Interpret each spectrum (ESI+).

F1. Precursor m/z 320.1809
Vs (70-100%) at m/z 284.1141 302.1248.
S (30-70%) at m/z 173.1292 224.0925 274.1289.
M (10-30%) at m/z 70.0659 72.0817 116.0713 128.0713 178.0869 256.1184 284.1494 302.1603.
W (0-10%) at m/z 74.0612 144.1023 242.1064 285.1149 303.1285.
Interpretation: Small ions: 173.1292 C8H17N2O2+, 144.1023 C7H14NO2+, 128.0713 C6H10NO2+, 116.0713 C5H10NO2+, 70.0659 C4H8N+. Possible markers: 70.0659 (proline immonium). No confident formula. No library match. Retention 4.3 min.

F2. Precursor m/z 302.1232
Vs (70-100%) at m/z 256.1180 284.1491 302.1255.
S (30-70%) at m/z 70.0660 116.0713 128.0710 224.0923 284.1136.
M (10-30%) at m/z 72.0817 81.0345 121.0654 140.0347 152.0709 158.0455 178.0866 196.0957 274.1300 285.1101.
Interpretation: The ion is C13H20NO7+. (p = 0.99). Retention 4.3 min.
Assigned peaks: 70.0660 C4H8N+; 72.0817 C4H10N+; 81.0345 C5H5O+; 116.0713 C5H10NO2+; 121.0654 C8H9O+; 128.0710 C6H10NO2+; 140.0347 C6H6NO3+; 152.0709 C8H10NO2+; 158.0455 C6H8NO4+; 178.0866 C10H12NO2+; 224.0923 C11H14NO4+ loss of C2H6O3; 274.1300 C12H20NO6+ loss of CO; 284.1136 C13H18NO6+ loss of H2O; 302.1255 precursor

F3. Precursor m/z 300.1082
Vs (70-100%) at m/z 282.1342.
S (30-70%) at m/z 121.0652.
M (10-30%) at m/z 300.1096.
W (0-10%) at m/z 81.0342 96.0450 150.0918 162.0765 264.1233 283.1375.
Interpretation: Best ion formula, uncertain: C13H18NO7+. This ion alone may not settle the call. Some main peaks are unassigned, so the spectrum may be mixed. Retention 4.3 min.

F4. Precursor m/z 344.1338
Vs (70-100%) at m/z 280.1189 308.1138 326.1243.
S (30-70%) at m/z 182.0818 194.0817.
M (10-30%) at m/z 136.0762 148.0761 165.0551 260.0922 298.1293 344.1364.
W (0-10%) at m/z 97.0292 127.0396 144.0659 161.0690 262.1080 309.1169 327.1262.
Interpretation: [M+H]+ of C15H21NO8; probably N-Fructosyl tyrosine, O=C(O)C(Cc1ccc(O)cc1)NCC1(O)OC(CO)C(O)C1O or a near isomer. (p = 0.87). Retention 4.3 min.
Ranked candidates for C15H21NO8 [M+H]+: 0.27 N-Fructosyl tyrosine, O=C(O)C(Cc1ccc(O)cc1)NCC1(O)OC(CO)C(O)C1O; 0.15 N-(1-deoxy-fructopyranos-1-yl)-tyrosine betaine, O=C(O)C(Cc1ccc(O)cc1)NCC1(O)OCC(O)C(O)C1O; 0.03 O=C(O)C(Cc1ccc(O)cc1)NCC(=O)C(O)C(O)C(O)CO; 0.55 not listed
Assigned peaks: 97.0292 C5H5O2+; 127.0396 C6H7O3+; 136.0762 C8H10NO+; 144.0659 C6H10NO3+; 148.0761 C9H10NO+; 165.0551 C9H9O3+; 182.0818 C9H12NO3+; 194.0817 C10H12NO3+; 260.0922 C14H14NO4+ loss of CH8O4; 262.1080 C14H16NO4+ loss of CH6O4; 280.1189 C14H18NO5+ loss of CH2O2 + H2O; 298.1293 C14H20NO6+ loss of CH2O2; 308.1138 C15H18NO6+ loss of 2 H2O; 326.1243 C15H20NO7+ loss of H2O; 344.1364 precursor

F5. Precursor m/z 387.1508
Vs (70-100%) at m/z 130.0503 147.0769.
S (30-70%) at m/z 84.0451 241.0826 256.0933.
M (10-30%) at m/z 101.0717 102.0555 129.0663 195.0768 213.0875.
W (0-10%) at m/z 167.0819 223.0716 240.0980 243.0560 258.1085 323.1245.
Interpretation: The ion is C15H23N4O8+. (p = 0.99). Retention 4.3 min.
Ranked candidates: 0.20 Glu-Glu-Gln, NC(=O)CCC(NC(=O)C(CCC(=O)O)NC(=O)C(N)CCC(=O)O)C(=O)O as [M+H-H2O]+; 0.09 NC(=O)CCC(NC(=O)C(CCC(=O)O)NC(=O)C1CCC(=O)N1)C(=O)O as [M+H]+ (in silico); 0.71 not listed
Assigned peaks: 84.0451 C4H6NO+; 101.0717 C4H9N2O+; 102.0555 C4H8NO2+; 129.0663 C5H9N2O2+; 130.0503 C5H8NO3+; 147.0769 C5H11N2O3+; 167.0819 C8H11N2O2+; 195.0768 C9H11N2O3+; 213.0875 C9H13N2O4+; 240.0980 C10H14N3O4+; 241.0826 C10H13N2O5+; 256.0933 C10H14N3O5+

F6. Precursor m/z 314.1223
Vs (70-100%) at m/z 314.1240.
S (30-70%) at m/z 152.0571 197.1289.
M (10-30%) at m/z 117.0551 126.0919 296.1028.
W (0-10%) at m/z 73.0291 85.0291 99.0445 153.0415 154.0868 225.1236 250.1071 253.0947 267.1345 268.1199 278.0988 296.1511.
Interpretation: Small ions: 154.0868 C8H12NO2+, 126.0919 C7H12NO+, 117.0551 C5H9O3+, 99.0445 C5H7O2+, 85.0291 C4H5O2+, 73.0291 C3H5O2+. No confident formula. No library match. Retention 4.3 min.

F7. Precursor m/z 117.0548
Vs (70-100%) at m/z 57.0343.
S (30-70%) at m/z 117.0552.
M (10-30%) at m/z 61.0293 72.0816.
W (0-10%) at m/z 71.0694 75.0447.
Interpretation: Ion C5H9O3+, likely [M+H]+ of C5H8O3; structure open. (p = 0.75). Retention 4.3 min.
Assigned peaks: 57.0343 C3H5O+ loss of C2H4O2; 61.0293 C2H5O2+ loss of C3H4O; 117.0552 precursor

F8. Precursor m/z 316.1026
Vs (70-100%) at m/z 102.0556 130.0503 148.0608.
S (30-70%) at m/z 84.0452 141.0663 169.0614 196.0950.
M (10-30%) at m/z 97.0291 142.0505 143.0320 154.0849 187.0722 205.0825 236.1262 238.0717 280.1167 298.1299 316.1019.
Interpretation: Best ion formula, uncertain: C13H18NO8+. (p = 0.56). Retention 4.3 min.
Assigned peaks: 84.0452 C4H6NO+; 97.0291 C5H5O2+; 102.0556 C4H8NO2+; 130.0503 C5H8NO3+; 142.0505 C6H8NO3+; 148.0608 C5H10NO4+; 238.0717 C11H12NO5+ loss of C2H6O3; 316.1019 precursor

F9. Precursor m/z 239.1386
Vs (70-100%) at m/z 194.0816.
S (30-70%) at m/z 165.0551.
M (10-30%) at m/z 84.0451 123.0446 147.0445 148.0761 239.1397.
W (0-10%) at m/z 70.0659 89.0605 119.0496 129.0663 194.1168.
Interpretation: [M+H]+ of C12H18N2O3; a weak lead is NCCCNC(Cc1ccc(O)cc1)C(=O)O or something close to it. (p = 0.70). Retention 4.3 min.
Ranked candidates for C12H18N2O3 [M+H]+: 0.49 NCCCNC(Cc1ccc(O)cc1)C(=O)O; 0.51 not listed
Assigned peaks: 70.0659 C4H8N+; 84.0451 C4H6NO+; 119.0496 C8H7O+; 123.0446 C7H7O2+; 129.0663 C5H9N2O2+; 147.0445 C9H7O2+ loss of C3H12N2O; 148.0761 C9H10NO+ loss of C3H9NO2; 165.0551 C9H9O3+ loss of C3H10N2; 194.0816 C10H12NO3+ loss of C2H7N; 239.1397 precursor

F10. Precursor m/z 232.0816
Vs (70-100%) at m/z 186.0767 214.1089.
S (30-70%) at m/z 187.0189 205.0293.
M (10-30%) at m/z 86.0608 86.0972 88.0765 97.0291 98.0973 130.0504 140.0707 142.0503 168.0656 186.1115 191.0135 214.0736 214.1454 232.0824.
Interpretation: Best ion formula, uncertain: C9H14NO6+. (p = 0.82). Retention 4.3 min.
Assigned peaks: 86.0608 C4H8NO+; 86.0972 C5H12N+; 88.0765 C4H10NO+; 97.0291 C5H5O2+; 98.0973 C6H12N+; 130.0504 C5H8NO3+; 140.0707 C7H10NO2+ loss of C2H4O4; 142.0503 C6H8NO3+ loss of C3H6O3; 168.0656 C8H10NO3+ loss of CH2O2 + H2O; 186.0767 C8H12NO4+ loss of CH2O2; 232.0824 precursor

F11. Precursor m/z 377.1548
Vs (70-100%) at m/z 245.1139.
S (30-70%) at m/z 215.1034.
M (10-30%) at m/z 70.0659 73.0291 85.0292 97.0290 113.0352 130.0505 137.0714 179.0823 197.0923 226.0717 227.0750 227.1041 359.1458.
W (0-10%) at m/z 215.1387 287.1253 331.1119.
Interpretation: Ion C15H25N2O9+, likely [M+H]+ of C15H24N2O9; structure open. (p = 0.90). Retention 4.3 min.
Assigned peaks: 70.0659 C4H8N+; 73.0291 C3H5O2+; 85.0292 C4H5O2+; 97.0290 C5H5O2+; 113.0352 C4H5N2O2+; 130.0505 C5H8NO3+; 137.0714 C7H9N2O+; 179.0823 C9H11N2O2+; 197.0923 C9H13N2O3+; 215.1034 C9H15N2O4+; 226.0717 C10H12NO5+; 227.1041 C10H15N2O4+; 245.1139 C10H17N2O5+; 287.1253 C12H19N2O6+ loss of C3H6O3; 359.1458 C15H23N2O8+ loss of H2O

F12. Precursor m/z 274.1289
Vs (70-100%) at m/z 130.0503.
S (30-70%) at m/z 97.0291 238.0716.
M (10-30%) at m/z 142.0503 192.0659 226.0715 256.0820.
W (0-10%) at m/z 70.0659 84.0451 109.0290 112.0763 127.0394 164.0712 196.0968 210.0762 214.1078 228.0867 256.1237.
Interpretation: Best ion formula, uncertain: C12H20NO6+. (p = 0.90). Retention 4.3 min.
Assigned peaks: 70.0659 C4H8N+; 84.0451 C4H6NO+; 97.0291 C5H5O2+; 109.0290 C6H5O2+; 112.0763 C6H10NO+; 127.0394 C6H7O3+; 130.0503 C5H8NO3+; 142.0503 C6H8NO3+; 164.0712 C9H10NO2+; 192.0659 C10H10NO3+ loss of C2H10O3; 196.0968 C10H14NO3+ loss of C2H6O3; 210.0762 C10H12NO4+ loss of C2H8O2; 214.1078 C10H16NO4+ loss of C2H4O2; 226.0715 C10H12NO5+ loss of C2H8O; 228.0867 C10H14NO5+ loss of C2H6O

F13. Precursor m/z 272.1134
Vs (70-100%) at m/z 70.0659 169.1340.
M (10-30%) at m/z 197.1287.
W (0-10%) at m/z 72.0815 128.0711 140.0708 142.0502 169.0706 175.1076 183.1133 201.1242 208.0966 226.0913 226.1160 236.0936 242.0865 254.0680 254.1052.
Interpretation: Best ion formula, uncertain: C12H18NO6+. May be an in-source fragment. (p = 0.90). Retention 4.3 min.
Assigned peaks: 70.0659 C4H8N+; 72.0815 C4H10N+; 128.0711 C6H10NO2+; 140.0708 C7H10NO2+; 169.0706 C5H13O6+

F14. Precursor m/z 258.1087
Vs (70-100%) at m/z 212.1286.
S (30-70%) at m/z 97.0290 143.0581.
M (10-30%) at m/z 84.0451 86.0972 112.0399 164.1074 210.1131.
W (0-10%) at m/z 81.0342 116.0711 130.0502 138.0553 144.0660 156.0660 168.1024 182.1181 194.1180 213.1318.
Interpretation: Best ion formula, uncertain: C10H16N3O5+. Retention 4.3 min.

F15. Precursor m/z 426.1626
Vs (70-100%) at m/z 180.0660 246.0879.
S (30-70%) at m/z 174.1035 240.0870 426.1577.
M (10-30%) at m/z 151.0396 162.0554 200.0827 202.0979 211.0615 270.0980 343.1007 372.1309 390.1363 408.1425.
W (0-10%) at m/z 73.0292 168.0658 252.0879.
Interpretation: Small ions: 174.1035 C10H12N3+, 168.0658 C8H10NO3+, 73.0292 C3H5O2+. No confident formula. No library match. Retention 4.3 min.

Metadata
Source given for the study: cereal vinegar sediment (food)
MS platform: Q Exactive HF-X
Preparation in this study: 100 mg sediment extracted with 80% methanol containing 2-chlorophenylalanine, bead grinding, ultrasonication, centrifugation, 0.22 um filtration. Vanquish UHPLC, HSS T3 column, Q Exactive HF-X, positive mode, DDA HCD.
This injection: material: cereal vinegar sediment; method: positive mode, HSS T3, Q Exactive HF-X; extract: 80% methanol
Title: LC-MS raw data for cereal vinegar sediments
Tags: cereal vinegar sediment, LC-MS
Accession: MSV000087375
